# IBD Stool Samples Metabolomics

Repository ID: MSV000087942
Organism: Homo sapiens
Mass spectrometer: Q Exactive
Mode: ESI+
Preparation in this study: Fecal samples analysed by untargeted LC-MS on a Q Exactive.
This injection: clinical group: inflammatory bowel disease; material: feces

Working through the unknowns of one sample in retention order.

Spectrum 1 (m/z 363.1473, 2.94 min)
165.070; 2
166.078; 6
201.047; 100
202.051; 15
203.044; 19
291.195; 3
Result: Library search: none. Candidate ion formulas, none certain: C19H24ClN2O3+, score 0.15.

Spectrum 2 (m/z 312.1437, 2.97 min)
91.889; 10
107.049; 6 "C7H7O+"
124.076; 100 "C7H10NO+ (loss of C8H12O5)"
125.079; 9
138.092; 23 "C8H12NO+ (loss of C7H10O5)"
154.086; 6 "C8H12NO2+ (loss of C7H10O4)"
166.080; 4
166.086; 32 "C9H12NO2+ (loss of C6H10O4)"
168.102; 11 "C9H14NO2+ (loss of C6H8O4)"
184.098; 4 "C9H14NO3+ (loss of C6H8O3)"
194.118; 5 "C11H16NO2+ (loss of C4H6O4)"
206.118; 6 "C12H16NO2+ (loss of C3H6O4)"
234.112; 17 "C13H16NO3+ (loss of C2H6O3)"
248.128; 9 "C14H18NO3+ (loss of CH2O2 + H2O)"
276.123; 13 "C15H18NO4+ (loss of 2 H2O)"
294.133; 23 "C15H20NO5+ (loss of H2O)"
295.137; 5
312.144; 21 "C15H22NO6+ (precursor)"
Result: Likely formula C15H21NO6 ([M+H]+, ion C15H22NO6+).
Chance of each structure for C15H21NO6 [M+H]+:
Domoic acid, CC(=CC=CC(C)C(=O)O)C1CNC(C(=O)O)C1CC(=O)O, p=0.10
none of these, p=0.90

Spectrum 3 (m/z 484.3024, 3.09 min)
70.065; 12 "C4H8N+"
81.034; 6 "C5H5O+"
83.061; 8 "C4H7N2+"
84.044; 8 "C4H6NO+"
87.044; 14 "C4H7O2+"
89.060; 62
95.049; 8 "C6H7O+"
95.061; 12 "C5H7N2+"
101.071; 17 "C4H9N2O+"
110.072; 85 "C5H8N3+"
112.087; 10 "C5H10N3+"
133.086; 35
156.077; 33 "C6H10N3O2+"
177.113; 8
197.130; 9 "C10H17N2O2+"
420.287; 7 "C23H38N3O4+ (loss of CH2O2 + H2O)"
438.296; 28 "C23H40N3O5+ (loss of CH2O2)"
484.302; 100 "C24H42N3O7+ (precursor)"
Result: Likely formula C24H41N3O7 ([M+H]+, ion C24H42N3O7+). This scan alone may not settle the call.

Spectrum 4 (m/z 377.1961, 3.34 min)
121.065; 27 "C8H9O+"
135.081; 20 "C9H11O+"
137.060; 12 "C8H9O2+"
147.081; 66 "C10H11O+"
171.081; 35 "C12H11O+"
173.096; 18 "C12H13O+"
177.091; 9 "C11H13O2+"
184.043; 10
251.143; 10 "C18H19O+ (loss of C3H10O5)"
252.123; 12
263.143; 9 "C19H19O+ (loss of C2H10O5)"
265.159; 30 "C19H21O+ (loss of C2H8O5)"
266.167; 100 "C19H22O+•"
267.170; 27
277.159; 18 "C20H21O+ (loss of CH8O5)"
341.174; 29 "C21H25O4+ (loss of 2 H2O)"
359.185; 20 "C21H27O5+ (loss of H2O)"
360.189; 12
Result: Tentatively CC12C=CC(=O)C=C1CCC1C2C(O)CC2(C)C1CCC2(O)C(=O)C(O)O or a related isomer (C21H28O6, [M+H]+).
Chance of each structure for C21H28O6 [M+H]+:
CC12C=CC(=O)C=C1CCC1C2C(O)CC2(C)C1CCC2(O)C(=O)C(O)O, p=0.24
CC12C=CC(=O)CC1=CCC1C2C(O)CC2(C)C1CC(O)C2(O)C(=O)CO, p=0.10
6beta-hydroxyprednisolone, CC12C=CC(=O)C=C1C(O)CC1C2C(O)CC2(C)C1CCC2(O)C(=O)CO, p=0.05
none of these, p=0.61

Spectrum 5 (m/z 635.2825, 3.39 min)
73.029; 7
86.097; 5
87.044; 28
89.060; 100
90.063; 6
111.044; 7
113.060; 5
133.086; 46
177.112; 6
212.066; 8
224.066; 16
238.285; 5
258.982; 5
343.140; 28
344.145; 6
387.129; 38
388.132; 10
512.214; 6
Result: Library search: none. No formula scored well. Small ions: 133.086 C6H13O3+, 113.060 C6H9O2+, 111.044 C6H7O2+, 89.060 C4H9O2+, 87.044 C4H7O2+, 86.097 C5H12N+, 73.029 C3H5O2+. Commonly read as 133.086 (polyethylene glycol unit), 89.060 (polyethylene glycol unit), though other structures fit.

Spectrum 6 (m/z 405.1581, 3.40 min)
137.060; 2
149.060; 9 "C9H9O2+"
161.060; 8 "C10H9O2+"
181.065; 2
182.073; 10 "C10H13ClN+"
195.066; 8 "C10H11O4+"
203.071; 12 "C12H11O3+"
217.042; 100 "C13H10ClO+ (loss of C8H16N2O3)"
218.045; 13
219.039; 15
221.081; 3
253.086; 3
285.112; 11 "C17H17O4+ (loss of C4H9ClN2)"
311.091; 6
327.123; 6
345.134; 2
371.113; 21
372.116; 2
Result: Likely formula C21H25ClN2O4 ([M+H]+, ion C21H26ClN2O4+). This scan alone may not settle the call.
Chance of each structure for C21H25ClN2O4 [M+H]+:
O=C(O)COCCN1CCN(C(c2ccc(Cl)cc2)c2cccc(O)c2)CC1 (in silico), p=0.12
O=C(O)COCCN1CCN(C(c2ccccc2)c2ccc(Cl)c(O)c2)CC1 (in silico), p=0.07
none of these, p=0.81

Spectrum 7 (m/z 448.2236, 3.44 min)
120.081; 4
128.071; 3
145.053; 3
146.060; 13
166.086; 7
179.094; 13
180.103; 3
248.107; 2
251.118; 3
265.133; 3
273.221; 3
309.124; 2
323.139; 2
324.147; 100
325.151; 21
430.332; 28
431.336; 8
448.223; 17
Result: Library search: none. Candidate ion formulas, none certain: C26H30N3O4+, score 0.32. Small ions: 166.086 C9H12NO2+.

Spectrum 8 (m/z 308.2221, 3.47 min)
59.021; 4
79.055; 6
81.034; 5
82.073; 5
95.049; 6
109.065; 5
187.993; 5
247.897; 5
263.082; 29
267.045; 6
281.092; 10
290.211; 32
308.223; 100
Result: Tentative composition C18H30NO3+. This scan alone may not settle the call.

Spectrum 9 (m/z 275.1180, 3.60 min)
69.070; 3
84.081; 4
86.097; 12
91.889; 4
93.070; 3 "C7H9+ (loss of C11H6N2O)"
95.086; 3
112.076; 4
123.044; 4
130.066; 20 "C9H8N+ indolylmethyl (quinolinium)"
133.050; 5
146.060; 69 "C9H8NO+ (*C=C1C(=O)Nc2ccccc21)"
147.064; 7
152.107; 4
157.050; 26
189.055; 26
190.058; 6
260.095; 4
275.118; 100 "C18H15N2O+ (precursor)"
Result: Likely 3-[(1-methylindol-3-yl)methylidene]-1H-indol-2-one, Cn1cc(C=C2C(=O)Nc3ccccc32)c2ccccc21 (C18H14N2O, [M+H]+).
Chance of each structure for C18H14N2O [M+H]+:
3-[(1-methylindol-3-yl)methylidene]-1H-indol-2-one, Cn1cc(C=C2C(=O)Nc3ccccc32)c2ccccc21, p=0.71
none of these, p=0.29

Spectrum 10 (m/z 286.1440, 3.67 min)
55.055; 9 "C4H7+"
70.065; 9 "C4H8N+"
72.081; 14 "C4H10N+"
98.060; 79 "C5H8NO+ (loss of C12H12O2)"
131.050; 9 "C9H7O+ (loss of C8H13NO2)"
141.070; 9 "C11H9+ (loss of C6H11NO3)"
149.060; 9 "C9H9O2+ (loss of C8H11NO)"
150.092; 7 "C9H12NO+ (loss of C8H8O2)"
166.078; 6
169.065; 36 "C12H9O+ (loss of C5H11NO2)"
173.060; 11 "C11H9O2+ (loss of C6H11NO)"
187.076; 18 "C12H11O2+ (loss of C5H9NO)"
197.060; 15 "C13H9O2+ (loss of C4H11NO)"
201.047; 100
202.050; 8
215.071; 62 "C13H11O3+ (loss of C4H9N)"
216.074; 6
286.144; 34 "C17H20NO3+ (precursor)"
Result: Likely formula C17H19NO3 ([M+H]+, ion C17H20NO3+).
Chance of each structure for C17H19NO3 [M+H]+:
O=C(C=CC=CC=Cc1ccc(O)c(O)c1)N1CCCC1 (in silico), p=0.17
none of these, p=0.83

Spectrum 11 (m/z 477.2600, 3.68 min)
73.029; 17 "C3H5O2+"
104.107; 21 "C5H14NO+"
184.076; 10 "C12H10NO+"
198.057; 9
212.071; 8 "C13H10NO2+"
218.081; 10 "C12H12NO3+"
268.170; 8 "C18H22NO+"
284.201; 13 "C19H26NO+ (loss of C6H11NO6)"
285.196; 39 "C18H25N2O+ (loss of C7H12O6)"
286.199; 7
310.180; 20 "C20H24NO2+ (loss of C5H13NO5)"
327.207; 22 "C20H27N2O2+ (loss of C5H10O5)"
328.191; 9 "C20H26NO3+ (loss of C5H11NO4)"
345.218; 100 "C20H29N2O3+ (loss of C5H8O4)"
346.221; 16
353.150; 7
380.332; 9
450.810; 7
Result: Likely formula C25H36N2O7 ([M+H]+, ion C25H37N2O7+).

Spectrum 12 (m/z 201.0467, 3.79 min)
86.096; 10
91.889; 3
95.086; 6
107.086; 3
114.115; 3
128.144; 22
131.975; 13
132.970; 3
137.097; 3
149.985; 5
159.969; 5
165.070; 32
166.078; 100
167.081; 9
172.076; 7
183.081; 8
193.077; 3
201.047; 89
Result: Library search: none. No formula scored well. Neutral losses: HCl to 165.070.

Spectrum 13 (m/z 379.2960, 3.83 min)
67.055; 9 "C5H7+"
70.066; 7 "C4H8N+"
72.081; 50 "C4H10N+"
81.070; 13 "C6H9+"
93.070; 4 "C7H9+"
95.086; 13 "C7H11+"
109.101; 8 "C8H13+"
121.101; 4 "C9H13+"
203.180; 4 "C15H23+ (loss of C7H16N2O3)"
245.190; 5 "C17H25O+ (loss of C5H14N2O2)"
255.174; 5
309.087; 4
344.258; 11 "C22H34NO2+ (loss of H2O + NH3)"
345.262; 4
361.286; 19 "C22H37N2O2+ (loss of H2O)"
362.269; 15
363.272; 5
379.296; 100 "C22H39N2O3+ (precursor)"
Result: Likely formula C22H38N2O3 ([M+H]+, ion C22H39N2O3+).

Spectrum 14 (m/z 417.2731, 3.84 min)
55.055; 5 "C4H7+"
71.086; 7 "C5H11+"
91.889; 5
95.085; 5 "C7H11+"
101.060; 6 "C5H9O2+"
111.044; 13 "C6H7O2+"
124.076; 5 "C7H10NO+"
129.055; 25 "C6H9O3+"
147.066; 10 "C6H11O4+"
174.198; 4
183.102; 5 "C10H15O3+"
201.113; 25 "C10H17O4+"
229.136; 5
294.137; 48
295.142; 6
302.142; 9
408.796; 4
417.273; 100 "C22H38N2NaO4+ (precursor)"
Result: Likely formula C22H38N2O4 ([M+Na]+, ion C22H38N2NaO4+). Another ion of the same compound would help confirm this.

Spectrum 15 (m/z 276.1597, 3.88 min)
67.055; 4
84.081; 100 "C5H10N+ (loss of C11H12O3)"
85.084; 5
86.097; 5 "C5H12N+ (loss of C11H10O3)"
91.889; 4
93.070; 4
107.086; 3
110.060; 6 "C6H8NO+ (loss of C10H14O2)"
121.101; 3
123.081; 3
133.065; 3
149.060; 15 "C9H9O2+ (loss of C7H13NO)"
149.133; 3
157.050; 6
166.123; 9 "C10H16NO+ (loss of C6H6O2)"
193.087; 13 "C11H13O3+ (loss of C5H9N)"
203.071; 5 "C12H11O3+ (loss of C4H11N)"
276.159; 42 "C16H22NO3+ (precursor)"
Result: Likely formula C16H21NO3 ([M+H]+, ion C16H22NO3+).
Chance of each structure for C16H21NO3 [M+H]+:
O=C(CCCCc1ccc(O)c(O)c1)N1C=CCCC1 (in silico), p=0.20
none of these, p=0.80

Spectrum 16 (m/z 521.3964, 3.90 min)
84.081; 100 "C5H10N+"
91.890; 5
107.086; 5 "C8H11+"
129.103; 8 "C6H13N2O+"
130.051; 6 "C5H8NO3+"
130.087; 20 "C6H12NO2+"
147.113; 15 "C6H15N2O2+"
148.061; 13 "C5H10NO4+"
215.180; 5 "C16H23+"
338.833; 6
398.208; 7
422.343; 7 "C29H44NO+ (loss of CH9NO4)"
485.375; 18 "C30H49N2O3+ (loss of 2 H2O)"
486.378; 9
503.384; 11 "C30H51N2O4+ (loss of H2O)"
504.387; 6
510.961; 5
521.396; 30 "C30H53N2O5+ (precursor)"
Result: Tentatively CC(CCC(=O)NCCCCC(N)C(=O)O)C1CCC2C3CCC4CC(O)CCC4(C)C3CC(O)C12C or a related isomer (C30H52N2O5, [M+H]+). Class: Steroids and steroid derivatives.
Chance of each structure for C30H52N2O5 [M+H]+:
CC(CCC(=O)NCCCCC(N)C(=O)O)C1CCC2C3CCC4CC(O)CCC4(C)C3CC(O)C12C, p=0.06
CC(CCC(=O)NCCCCC(N)C(=O)O)C1CCC2C3C(O)CC4CC(O)CCC4(C)C3CCC12C (in silico), p=0.05
Lys-DCA, CC(CCC(=O)NC(CCCCN)C(=O)O)C1CCC2C3CCC4CC(O)CCC4(C)C3CC(O)C12C, p=0.05
none of these, p=0.84

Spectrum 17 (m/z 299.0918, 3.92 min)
57.070; 6
69.070; 6 "C5H9+"
72.045; 8
81.070; 7 "C6H9+"
87.044; 15 "C4H7O2+"
89.060; 34
95.049; 46 "C6H7O+"
95.086; 9
107.049; 100 "C7H7O+ (loss of C10H8O4)"
107.086; 7
108.053; 8
112.076; 6
133.086; 16
193.050; 49 "C10H9O4+ (loss of C7H6O)"
194.053; 5
224.107; 6
283.175; 12
299.092; 88 "C17H15O5+ (precursor)"
Result: Tentative composition C17H15O5+. This spectrum alone may not be enough to confirm it.

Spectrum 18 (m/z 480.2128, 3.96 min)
104.107; 19 "C5H14NO+"
120.081; 13 "C8H10N+"
127.167; 6
148.076; 100 "C9H10NO+"
149.079; 13
174.016; 6
255.113; 9 "C15H15N2O2+"
273.123; 42 "C15H17N2O3+"
315.134; 8 "C17H19N2O4+ (loss of C9H11NO2)"
333.145; 57 "C17H21N2O5+ (loss of C9H9NO)"
334.149; 16
Result: Tentative composition C26H30N3O6+.

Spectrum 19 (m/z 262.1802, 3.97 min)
62.985; 5
80.948; 8
81.070; 6 "C6H9+ (loss of C10H15NO2)"
86.097; 47 "C5H12N+ (loss of C11H12O2)"
90.977; 23
91.889; 12
112.076; 8 "C6H10NO+ (loss of C10H14O)"
113.860; 5
128.004; 5
133.065; 7 "C9H9O+ (loss of C7H15NO)"
168.139; 20 "C10H18NO+ (loss of C6H6O)"
169.086; 5
262.180; 100 "C16H24NO2+ (precursor)"
Result: Likely formula C16H23NO2 ([M+H]+, ion C16H24NO2+).
Chance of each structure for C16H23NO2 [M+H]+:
O=C(CCCCc1ccc(O)cc1)N1CCCCC1 (in silico), p=0.21
5-(2-hydroxyphenyl)-1-piperidin-1-ylpentan-1-one, O=C(CCCCc1ccccc1O)N1CCCCC1, p=0.05
none of these, p=0.74

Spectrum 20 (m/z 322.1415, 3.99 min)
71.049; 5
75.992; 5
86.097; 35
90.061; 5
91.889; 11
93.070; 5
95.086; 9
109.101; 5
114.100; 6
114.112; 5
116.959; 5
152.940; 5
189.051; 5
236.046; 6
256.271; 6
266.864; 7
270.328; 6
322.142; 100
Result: Tentative composition C18H21NNaO3+. This scan alone may not settle the call.

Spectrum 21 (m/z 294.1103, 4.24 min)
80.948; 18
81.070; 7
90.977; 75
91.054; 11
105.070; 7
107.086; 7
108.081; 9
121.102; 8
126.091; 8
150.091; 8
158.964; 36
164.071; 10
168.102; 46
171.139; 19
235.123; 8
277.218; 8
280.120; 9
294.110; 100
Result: Tentative composition C16H17NNaO3+. Another ion of the same compound would help confirm this.

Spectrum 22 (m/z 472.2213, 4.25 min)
109.101; 14 "C8H13+"
123.117; 19 "C9H15+"
142.939; 17
146.058; 15 "C7H9NNaO+"
147.117; 12 "C11H15+"
160.076; 30 "C10H10NO+"
187.148; 11 "C14H19+"
188.068; 39 "C9H11NNaO2+"
189.077; 39 "C9H12NNaO2+•"
202.085; 100 "C10H13NNaO2+"
203.088; 10
313.153; 66 "C16H22N2NaO3+ (loss of C10H9NO)"
314.156; 11
325.154; 36
347.137; 88 "C19H20N2NaO3+ (loss of C7H11NO)"
348.142; 20
382.317; 16
472.221; 99 "C26H31N3NaO4+ (precursor)"
Result: Tentative composition C26H31N3NaO4+.

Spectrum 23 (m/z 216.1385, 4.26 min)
69.070; 2
72.081; 2
80.948; 21
84.081; 1
86.097; 14 "C5H12N+ (loss of C9H6O)"
90.977; 5
91.889; 2
103.054; 3 "C8H7+ (loss of C6H11NO)"
112.076; 4 "C6H10NO+ (loss of C8H8)"
121.102; 1
131.050; 58 "C9H7O+ (loss of C5H11N)"
132.053; 4
153.128; 1
170.154; 1
198.150; 3
216.139; 100 "C14H18NO+ (precursor)"
Result: Tentatively N-Cinnamoylpiperidine, O=C(C=Cc1ccccc1)N1CCCCC1 (C14H17NO, [M+H]+). Class: Cinnamic acids and derivatives.
Chance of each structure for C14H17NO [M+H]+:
N-Cinnamoylpiperidine, O=C(C=Cc1ccccc1)N1CCCCC1, p=0.66
none of these, p=0.34

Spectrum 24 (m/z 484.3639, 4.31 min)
81.070; 8 "C6H9+"
95.086; 8 "C7H11+"
105.070; 6 "C8H9+"
107.086; 6 "C8H11+"
119.086; 8 "C9H11+"
145.102; 12 "C11H13+"
147.118; 12 "C11H15+"
157.101; 5 "C12H13+"
159.117; 9 "C12H15+"
162.113; 100 "C7H16NO3+"
213.164; 9 "C16H21+"
253.195; 8 "C19H25+"
395.295; 13 "C27H39O2+ (loss of H11NO4)"
413.306; 96 "C27H41O3+ (loss of H9NO3)"
414.309; 35
415.312; 5
431.316; 37 "C27H43O4+ (loss of 2 H2O + NH3)"
432.320; 13
Result: Tentative composition C27H50NO6+. Class: Steroids and steroid derivatives.

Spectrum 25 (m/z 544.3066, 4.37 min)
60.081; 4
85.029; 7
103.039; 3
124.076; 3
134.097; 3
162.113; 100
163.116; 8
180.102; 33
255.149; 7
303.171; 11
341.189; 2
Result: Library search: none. No formula scored well. Small ions: 162.113 C7H16NO3+, 85.029 C4H5O2+.
